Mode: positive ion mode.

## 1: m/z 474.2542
(70.065, 25) C4H8N+ / (72.081, 80) C4H10N+ / (74.060, 13) C3H8NO+ / (84.044, 17) C4H6NO+ / (84.081, 10) C5H10N+ / (86.097, 100) C5H12N+ / (101.071, 12) C4H9N2O+ / (102.055, 13) C4H8NO2+ / (116.071, 6) C5H10NO2+ / (118.086, 11) C5H12NO2+ / (129.103, 13) C6H13N2O+ / (130.050, 6) C5H8NO3+ / (130.087, 7) C6H12NO2+ / (136.076, 6) C8H10NO+ / (143.118, 7) C7H15N2O+ / (147.077, 10) C5H11N2O3+ / (147.113, 11) C6H15N2O2+ / (171.113, 7) C8H15N2O2+ / (183.113, 10) C9H15N2O2+ / (187.108, 10) C8H15N2O3+ / (201.124, 15) C9H17N2O3+ / (203.103, 8) C8H15N2O4+ / (215.103, 7) C9H15N2O4+ / (215.139, 9) C10H19N2O3+ / (228.135, 10) C10H18N3O3+ / (229.118, 22) C10H17N2O4+ / (231.101, 7) C14H15O3+ / (243.134, 8) C11H19N2O4+
-> Likely formula C20H35N5O8 ([M+H]+, ion C20H36N5O8+). A better scan would help confirm this. Estimated probability 0.90. RT = 1.4 min

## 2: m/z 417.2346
(70.065, 43) C4H8N+ / (72.081, 74) C4H10N+ / (74.060, 22) C3H8NO+ / (84.044, 10) C4H6NO+ / (84.081, 9) C5H10N+ / (86.096, 100) C5H12N+ / (102.055, 12) C4H8NO2+ / (116.072, 8) / (127.087, 8) C6H11N2O+ / (129.104, 13) / (132.102, 11) C6H14NO2+ / (143.120, 13) / (147.115, 8) / (171.113, 8) C8H15N2O2+ / (173.095, 18) / (173.129, 23) C8H17N2O2+ / (187.072, 7) C7H11N2O4+ / (187.111, 7) / (187.144, 11) C9H19N2O2+ / (201.087, 20) C8H13N2O4+ / (201.124, 13) C9H17N2O3+ / (215.139, 12) C10H19N2O3+ / (217.119, 8) C9H17N2O4+ / (217.155, 10) C10H21N2O3+ / (219.134, 12) C9H19N2O4+ (C9H14N2O3 lost) / (229.158, 18) C16H21O+ (C2H12N4O6 lost) / (233.149, 8) C10H21N2O4+ (C8H12N2O3 lost) / (247.129, 9) C10H19N2O5+ (C8H14N2O2 lost)
-> Likely formula C18H32N4O7 ([M+H]+, ion C18H33N4O7+). A better scan would help confirm this. Estimated probability 0.88. RT = 1.4 min

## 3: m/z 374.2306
(70.065, 10) C4H8N+ / (72.081, 10) C4H10N+ / (84.045, 4) C4H6NO+ / (84.081, 8) C5H10N+ / (86.097, 100) C5H12N+ / (87.100, 6) / (102.055, 4) / (116.071, 4) C5H10NO2+ / (129.102, 10) C6H13N2O+ / (130.050, 4) / (130.087, 4) C6H12NO2+ / (136.076, 3) / (143.118, 3) / (147.077, 5) C5H11N2O3+ / (147.113, 5) C6H15N2O2+ / (148.061, 7) C5H10NO4+ / (199.181, 34) C11H23N2O+ (C6H9NO5 lost) / (200.184, 5) / (201.124, 3) / (227.176, 14) C12H23N2O2+ (C5H9NO4 lost) / (261.145, 6) C11H21N2O5+ (C6H11NO lost)
-> [M+H]+ of C17H31N3O6; a weak lead is Ile-Ile-Glu, CCC(C)C(N)C(=O)NC(C(=O)NC(CCC(=O)O)C(=O)O)C(C)CC or something close to it. Estimated probability 0.51. RT = 1.5 min.
Candidates for C17H31N3O6 [M+H]+, with the chance of each: 0.16 Ile-Ile-Glu, CCC(C)C(N)C(=O)NC(C(=O)NC(CCC(=O)O)C(=O)O)C(C)CC; 0.10 Leu-Leu-Glu, CC(C)CC(N)C(=O)NC(CC(C)C)C(=O)NC(CCC(=O)O)C(=O)O; 0.07 Ile-Leu-Glu, CCC(C)C(N)C(=O)NC(CC(C)C)C(=O)NC(CCC(=O)O)C(=O)O; 0.05 Leu-Ile-Glu, CCC(C)C(NC(=O)C(N)CC(C)C)C(=O)NC(CCC(=O)O)C(=O)O; 0.62 other

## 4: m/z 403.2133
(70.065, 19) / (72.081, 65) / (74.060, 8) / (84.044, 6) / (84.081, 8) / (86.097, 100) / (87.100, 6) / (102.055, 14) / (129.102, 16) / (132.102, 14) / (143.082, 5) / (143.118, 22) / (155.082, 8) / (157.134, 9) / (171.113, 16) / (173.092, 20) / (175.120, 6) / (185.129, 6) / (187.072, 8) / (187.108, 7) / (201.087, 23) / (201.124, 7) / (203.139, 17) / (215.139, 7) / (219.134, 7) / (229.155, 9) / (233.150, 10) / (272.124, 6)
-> Small ions: 102.055 C4H8NO2+, 86.097 C5H12N+, 84.081 C5H10N+, 84.044 C4H6NO+, 74.060 C3H8NO+, 72.081 C4H10N+, 70.065 C4H8N+. RT = 1.5 min

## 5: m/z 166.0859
(67.055, 19) C5H7+ (C4H5NO2 lost) / (84.081, 15) C5H10N+ (C4H2O2 lost) / (84.960, 43) / (86.096, 6) / (93.070, 4) / (95.049, 10) C6H7O+ (C3H5NO lost) / (97.066, 3) / (102.970, 11) / (103.055, 3) / (107.049, 3) / (120.081, 100) C8H10N+ (CH2O2 lost) / (120.981, 5) / (121.029, 7) C7H5O2+ (C2H7N lost) / (121.065, 6) C8H9O+ (CH3NO lost) / (121.086, 10) / (129.103, 4) / (130.087, 6) / (138.055, 47) C7H8NO2+ (C2H4 lost) / (139.059, 5) / (139.076, 6) C8H11O2+ (HCN lost) / (142.968, 5) / (147.115, 4) / (149.025, 4) / (166.089, 4)
-> [M+H]+ of C9H11NO2; best candidate, uncertain: Phenylalanine, NC(Cc1ccccc1)C(=O)O. Estimated probability 0.70. RT = 1.5 min.
Candidates for C9H11NO2 [M+H]+, with the chance of each: 0.70 Phenylalanine, NC(Cc1ccccc1)C(=O)O; 0.04 2-amino-2-cyclohepta-2,4,6-trien-1-ylacetic acid, NC(C(=O)O)C1C=CC=CC=C1; 0.26 other

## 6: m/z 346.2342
(70.065, 8) C4H8N+ / (72.081, 42) C4H10N+ / (84.045, 3) / (84.081, 4) C5H10N+ / (86.097, 100) C5H12N+ / (87.100, 7) / (102.055, 7) C4H8NO2+ / (116.071, 4) C5H10NO2+ / (118.086, 3) / (129.102, 5) C6H13N2O+ / (171.149, 3) / (183.113, 7) C9H15N2O2+ (C7H17NO3 lost) / (199.181, 35) C11H23N2O+ (C5H9NO4 lost) / (200.184, 5) / (201.124, 19) C9H17N2O3+ (C7H15NO2 lost) / (215.139, 6) C10H19N2O3+ (C6H13NO2 lost) / (227.175, 12) C12H23N2O2+ (C4H9NO3 lost) / (229.118, 23) C10H17N2O4+ (C6H15NO lost) / (233.150, 4)
-> [M+H]+ of C16H31N3O5; a weak lead is Leu-Thr-Ile, CCC(C)C(NC(=O)C(NC(=O)C(N)CC(C)C)C(C)O)C(=O)O or something close to it. Estimated probability 0.51. RT = 1.5 min

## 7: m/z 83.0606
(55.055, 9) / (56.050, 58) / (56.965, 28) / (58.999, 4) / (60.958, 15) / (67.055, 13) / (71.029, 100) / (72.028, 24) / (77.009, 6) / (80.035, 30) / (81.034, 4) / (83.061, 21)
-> Best ion formula, uncertain: C4H7N2+. This spectrum alone may not be enough to confirm it. Some main peaks are unassigned, so the spectrum may be mixed. RT = 1.5 min

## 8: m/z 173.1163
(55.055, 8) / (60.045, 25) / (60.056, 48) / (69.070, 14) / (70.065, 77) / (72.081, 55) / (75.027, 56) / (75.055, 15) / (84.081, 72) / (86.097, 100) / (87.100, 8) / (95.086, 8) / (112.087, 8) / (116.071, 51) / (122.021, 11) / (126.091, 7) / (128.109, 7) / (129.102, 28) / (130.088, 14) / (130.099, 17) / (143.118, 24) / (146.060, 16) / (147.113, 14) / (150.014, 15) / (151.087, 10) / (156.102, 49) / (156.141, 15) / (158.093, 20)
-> Small ions: 116.071 C5H10NO2+, 95.086 C7H11+, 69.070 C5H9+, 55.055 C4H7+. RT = 1.5 min

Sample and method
Source: Mus musculus
Mass spectrometer: Q-Exactive
Preparation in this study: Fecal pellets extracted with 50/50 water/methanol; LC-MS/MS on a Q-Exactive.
Sample metadata: extract: 50/50 water/methanol; treatment: room air control; genotype: LDLR knockout; material: feces; medium: high-fat diet; time: collection 4; setting: On counter; latitude and longitude as deposited: 32.84 N, 117.26 W; dose: 8 weeks; cage: 3
Data set: Mouse Fecal Metabolites
Accession: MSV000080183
